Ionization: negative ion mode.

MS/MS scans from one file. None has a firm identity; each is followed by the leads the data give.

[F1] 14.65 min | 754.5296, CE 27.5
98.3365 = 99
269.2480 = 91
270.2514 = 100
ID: Tentative composition C42H75NO8P-. What was isolated is the M+2 isotope of that ion.

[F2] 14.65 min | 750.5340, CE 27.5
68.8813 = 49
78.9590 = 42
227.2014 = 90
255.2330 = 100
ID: A weak lead: PE O-38:6, C43H76NO7P, [M-H]-. What was isolated is the M+2 isotope of that ion.

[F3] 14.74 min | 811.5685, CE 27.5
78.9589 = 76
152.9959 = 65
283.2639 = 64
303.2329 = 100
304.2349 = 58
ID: Likely the lipid PC O-36:5 (C44H80NO7P, [M+HCOO]-). What was isolated is the M+1 isotope of that ion.
